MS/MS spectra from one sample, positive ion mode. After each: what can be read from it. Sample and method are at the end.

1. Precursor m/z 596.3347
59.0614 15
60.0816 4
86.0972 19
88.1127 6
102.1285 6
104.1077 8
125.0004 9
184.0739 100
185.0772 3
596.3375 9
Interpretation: Small ions: 104.1077 C5H14NO+, 102.1285 C6H16N+, 88.1127 C5H14N+, 86.0972 C5H12N+, 59.0614 C2H7N2+. Eluted at 3.0 min.

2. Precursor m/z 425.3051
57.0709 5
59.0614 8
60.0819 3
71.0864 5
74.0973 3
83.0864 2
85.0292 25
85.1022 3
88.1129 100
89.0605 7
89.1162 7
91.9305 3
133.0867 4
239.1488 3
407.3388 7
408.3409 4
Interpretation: Small ions: 89.0605 C4H9O2+, 88.1129 C5H14N+, 85.0292 C4H5O2+, 59.0614 C2H7N2+, 57.0709 C4H9+. Eluted at 3.6 min.

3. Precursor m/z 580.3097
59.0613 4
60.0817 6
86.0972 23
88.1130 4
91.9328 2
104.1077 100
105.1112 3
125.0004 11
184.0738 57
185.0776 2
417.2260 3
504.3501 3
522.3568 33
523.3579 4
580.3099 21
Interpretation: Small ions: 104.1077 C5H14NO+, 86.0972 C5H12N+, 60.0817 C3H10N+. Eluted at 4.2 min.

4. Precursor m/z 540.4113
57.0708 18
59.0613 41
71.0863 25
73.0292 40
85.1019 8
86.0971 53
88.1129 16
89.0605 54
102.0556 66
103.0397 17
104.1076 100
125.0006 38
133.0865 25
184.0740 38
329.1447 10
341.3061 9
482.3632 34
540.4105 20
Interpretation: Small ions: 104.1076 C5H14NO+, 103.0397 C4H7O3+, 102.0556 C4H8NO2+, 89.0605 C4H9O2+, 88.1129 C5H14N+, 86.0971 C5H12N+, 85.1019 C6H13+, 73.0292 C3H5O2+, 71.0863 C5H11+, 59.0613 C2H7N2+, 57.0708 C4H9+. Eluted at 4.5 min.

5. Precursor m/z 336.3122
59.0501 3
59.0613 15 C2H7N2+
67.0551 3
71.0143 2
83.0861 2
91.9293 13
103.0761 10
112.0624 100
176.1067 2
224.1874 20 C11H22N5+
336.3129 63 C19H38N5+ (precursor)
Interpretation: C19H38N5+; most likely C19H37N5 as [M+H]+. No structure assigned. Estimated probability 0.90. Eluted at 4.7 min.
Ranked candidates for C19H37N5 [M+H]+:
  CC(C)(C)CC(C)(C)Nc1ncnc(NC(C)(C)CC(C)(C)C)n1 (53%)
  2-N,4-N-bis(2-ethylhexyl)-1,3,5-triazine-2,4-diamine, CCCCC(CC)CNc1ncnc(NCC(CC)CCCC)n1 (6%)
  CCC(C)(C)C(C)(C)Nc1ncnc(NC(C)(C)C(C)(C)CC)n1 (4%)
  none of these (37%)

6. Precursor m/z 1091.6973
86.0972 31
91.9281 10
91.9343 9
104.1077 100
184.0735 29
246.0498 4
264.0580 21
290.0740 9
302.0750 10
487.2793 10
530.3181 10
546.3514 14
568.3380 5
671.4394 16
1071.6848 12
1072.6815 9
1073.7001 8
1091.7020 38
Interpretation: Small ions: 104.1077 C5H14NO+, 86.0972 C5H12N+. Eluted at 5.0 min.

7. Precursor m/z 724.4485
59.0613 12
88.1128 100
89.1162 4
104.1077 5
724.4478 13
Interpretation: Small ions: 88.1128 C5H14N+, 59.0613 C2H7N2+. Eluted at 5.1 min.

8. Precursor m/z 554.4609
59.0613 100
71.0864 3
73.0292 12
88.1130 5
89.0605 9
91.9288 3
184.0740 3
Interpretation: Small ions: 89.0605 C4H9O2+, 88.1130 C5H14N+, 73.0292 C3H5O2+, 59.0613 C2H7N2+. Eluted at 6.1 min.

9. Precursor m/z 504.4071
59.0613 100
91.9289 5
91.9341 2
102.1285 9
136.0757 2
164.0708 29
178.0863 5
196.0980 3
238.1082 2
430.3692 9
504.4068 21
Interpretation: Small ions: 102.1285 C6H16N+, 59.0613 C2H7N2+. Eluted at 7.6 min.

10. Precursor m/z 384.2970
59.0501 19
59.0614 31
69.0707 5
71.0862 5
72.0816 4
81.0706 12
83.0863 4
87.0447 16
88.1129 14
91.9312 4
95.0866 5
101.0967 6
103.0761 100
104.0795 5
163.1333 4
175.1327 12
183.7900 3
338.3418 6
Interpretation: Small ions: 88.1129 C5H14N+, 87.0447 C4H7O2+, 81.0706 C6H9+, 71.0862 C5H11+, 59.0614 C2H7N2+, 59.0501 C3H7O+. Tentative formulas, best first: C19H38N5O3+ 0.12. Eluted at 7.8 min.

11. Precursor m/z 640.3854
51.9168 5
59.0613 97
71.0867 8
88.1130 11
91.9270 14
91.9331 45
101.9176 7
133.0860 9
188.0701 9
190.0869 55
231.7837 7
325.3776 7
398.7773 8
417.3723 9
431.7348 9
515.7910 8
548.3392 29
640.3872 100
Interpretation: Small ions: 88.1130 C5H14N+, 71.0867 C5H11+, 59.0613 C2H7N2+. Eluted at 7.9 min.

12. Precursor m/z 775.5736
59.0612 6 C2H7N2+
59.9662 2
73.0295 4
86.0972 18 C5H12N+
89.0603 3
91.9318 3
122.9140 3
125.0001 10
127.8346 2
184.0737 100
185.0769 3
553.9650 3
Interpretation: C45H80N2O6P+; most likely C45H79N2O6P as [M+H]+. No structure assigned. Estimated probability 0.86. Eluted at 10.2 min.

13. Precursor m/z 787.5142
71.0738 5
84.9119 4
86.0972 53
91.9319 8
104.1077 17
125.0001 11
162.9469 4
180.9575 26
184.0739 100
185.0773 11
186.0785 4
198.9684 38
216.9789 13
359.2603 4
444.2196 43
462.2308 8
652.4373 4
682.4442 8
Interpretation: Small ions: 104.1077 C5H14NO+, 86.0972 C5H12N+. Eluted at 12.2 min.

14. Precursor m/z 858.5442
60.0817 4
86.0972 19 C5H12N+
125.0003 11
184.0738 100
185.0774 7
784.5858 2
858.5563 3 C47H82KNO8P+ (precursor)
Interpretation: Tentative composition C47H82KNO8P+. Eluted at 12.4 min.

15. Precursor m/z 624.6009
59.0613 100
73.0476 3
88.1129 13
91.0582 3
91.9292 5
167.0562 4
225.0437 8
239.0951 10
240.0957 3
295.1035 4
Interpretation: Small ions: 88.1129 C5H14N+, 59.0613 C2H7N2+. Eluted at 13.6 min.

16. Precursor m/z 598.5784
57.0708 14 C4H9+
59.0613 71
71.0865 17 C5H11+
73.0294 17 C3H5O2+
74.0609 89 C3H8NO+
88.1128 100 C5H14N+
89.0605 12
91.9326 16
100.0762 18 C5H10NO+
102.1284 25 C6H16N+
118.0868 25 C5H12NO2+
342.3375 13 C21H44NO2+
356.3166 88 C21H42NO3+
357.3195 13
360.3478 91 C21H46NO3+
361.3502 13
580.5697 35 C37H74NO3+
598.5806 61 C37H76NO4+ (precursor)
Interpretation: [M+H]+ of C37H75NO4; a weak lead is CCCCCCCCCCCCCCCCOCC(O)CN(CCO)C(=O)CCCCCCCCCCCCCCC or something close to it. Likely class: Fatty Acyls. Estimated probability 0.61. Eluted at 13.8 min.
Ranked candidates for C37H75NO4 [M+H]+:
  CCCCCCCCCCCCCCCCOCC(O)CN(CCO)C(=O)CCCCCCCCCCCCCCC (61%)
  none of these (39%)

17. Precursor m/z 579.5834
59.0612 5 C2H7N2+
266.2847 6 C18H36N+
267.2870 2
282.2799 9 C18H36NO+
295.3116 27 C19H39N2+
296.2953 100 C19H38NO+
297.2988 13
309.3267 23 C20H41N2+
310.2742 2
310.3109 91 C20H40NO+
311.3141 12
313.3223 15 C19H41N2O+
324.3267 8 C21H42NO+
327.3380 15 C20H43N2O+
579.5853 52 C37H75N2O2+ (precursor)
Interpretation: [M+H]+ of C37H74N2O2; probably N-[2-(heptadecanoylamino)ethyl]octadecanamide, CCCCCCCCCCCCCCCCCC(=O)NCCNC(=O)CCCCCCCCCCCCCCCC or a near isomer. Estimated probability 0.73. Eluted at 14.1 min.
Ranked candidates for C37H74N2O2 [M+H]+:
  N-[2-(heptadecanoylamino)ethyl]octadecanamide, CCCCCCCCCCCCCCCCCC(=O)NCCNC(=O)CCCCCCCCCCCCCCCC (73%)
  none of these (27%)

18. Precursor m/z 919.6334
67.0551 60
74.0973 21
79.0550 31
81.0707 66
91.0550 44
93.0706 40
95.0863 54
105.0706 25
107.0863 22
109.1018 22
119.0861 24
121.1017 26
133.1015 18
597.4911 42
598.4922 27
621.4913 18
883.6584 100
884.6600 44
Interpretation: Neutral losses: HCl to 883.6584. Small ions: 133.1015 C10H13+, 121.1017 C9H13+, 119.0861 C9H11+, 109.1018 C8H13+, 107.0863 C8H11+, 105.0706 C8H9+, 95.0863 C7H11+, 93.0706 C7H9+, 91.0550 C7H7+, 81.0707 C6H9+, 79.0550 C6H7+, 74.0973 C4H12N+, 67.0551 C5H7+. Eluted at 15.5 min.

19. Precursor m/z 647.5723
67.0551 34 C5H7+
69.0708 24 C5H9+
81.0707 70 C6H9+
93.0707 28 C7H9+
95.0863 71 C7H11+
105.0707 14 C8H9+
107.0862 33 C8H11+
109.1018 41 C8H13+
119.0860 13 C9H11+
123.1172 33 C9H15+
133.1014 24 C10H13+
135.1173 13 C10H15+
147.1173 26 C11H15+
173.1336 13 C13H17+
279.2327 24 C18H31O2+
367.3351 13
369.3517 44 C27H45+
647.5764 100 C45H75O2+ (precursor)
Interpretation: Tentatively the lipid CE 18:3 (C45H74O2, [M+H]+). Estimated probability 0.57. Eluted at 16.2 min.

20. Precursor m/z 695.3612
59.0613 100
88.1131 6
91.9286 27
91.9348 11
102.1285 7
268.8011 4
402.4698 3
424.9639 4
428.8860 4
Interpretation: Small ions: 102.1285 C6H16N+, 88.1131 C5H14N+, 59.0613 C2H7N2+. Eluted at 17.9 min.

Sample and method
Organism: Homo sapiens
Acquired on: Q-Exactive
Preparation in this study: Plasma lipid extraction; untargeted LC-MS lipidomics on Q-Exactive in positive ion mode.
Material: plasma
Clinical group: normal control
Method: positive mode LC-MS, Q-Exactive
Title: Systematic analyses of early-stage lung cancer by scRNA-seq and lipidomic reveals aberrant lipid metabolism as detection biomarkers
